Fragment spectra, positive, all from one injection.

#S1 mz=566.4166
[(95.086 1295) <C7H11+>; (130.160 1259) <C8H20N+>; (179.184 1368); (194.126 1387); (264.266 1460) <C18H34N+>; (281.300 3230); (282.279 8267) <C18H36NO+>; (299.305 2627); (300.295 1715); (309.324 2920); (310.310 10000) <C20H40NO+>; (311.308 1350); (327.339 2463); (328.338 2245); (370.369 1387) <C23H48NO2+>; (394.407 1898) <C26H52NO+>; (425.397 2664) <C27H53O3+>; (437.959 1313)]
Call: Likely the lipid LPE 24:0 (C29H60NO7P, [M+H]+). A better scan would help confirm this. Estimated probability 0.70. Observed at 600 s.

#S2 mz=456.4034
[(109.099 1232); (118.091 1105); (119.087 1177) <C9H11+>; (121.012 1141); (123.118 1232) <C9H15+>; (142.122 10000) <C8H16NO+>; (143.130 2373); (144.132 1141); (171.009 1087); (171.152 1123); (174.149 2228) <C9H20NO2+>; (239.237 1214) <C16H31O+>; (283.263 4294) <C18H35O2+>; (284.263 5327); (284.309 1141); (314.986 1141); (400.292 1232); (454.349 1486)]
Call: Tentative composition C27H54NO4+. Estimated probability 0.60. Observed at 611 s.

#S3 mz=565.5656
[(157.195 244); (165.159 254); (177.090 247); (268.338 238); (281.295 2566) <C18H37N2+>; (281.340 247); (282.280 10000) <C18H36NO+>; (282.319 427); (283.281 1957); (299.307 2357) <C18H39N2O+>; (300.307 677); (309.326 1371) <C20H41N2+>; (310.311 9014) <C20H40NO+>; (311.313 1927); (327.339 3125) <C20H43N2O+>; (328.341 746); (547.551 247); (565.567 1016) <C36H73N2O2+ (precursor)>]
Call: [M+H]+ of C36H72N2O2; probably N-[2-(hexadecanoylamino)ethyl]octadecanamide, CCCCCCCCCCCCCCCCCC(=O)NCCNC(=O)CCCCCCCCCCCCCCC or a near isomer. Estimated probability 0.72. Observed at 617 s.
Ranked candidates for C36H72N2O2 [M+H]+: N-[2-(hexadecanoylamino)ethyl]octadecanamide, CCCCCCCCCCCCCCCCCC(=O)NCCNC(=O)CCCCCCCCCCCCCCC, p=0.72 | none of these, p=0.28

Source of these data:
Species named by the depositors: Homo sapiens
Mass spectrometer: maXis
Preparation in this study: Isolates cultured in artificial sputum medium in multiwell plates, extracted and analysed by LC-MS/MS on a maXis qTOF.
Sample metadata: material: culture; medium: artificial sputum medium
Title: CF Strains ASM Media
Keywords: Cystic Fibrosis, isolates, pathogen
MassIVE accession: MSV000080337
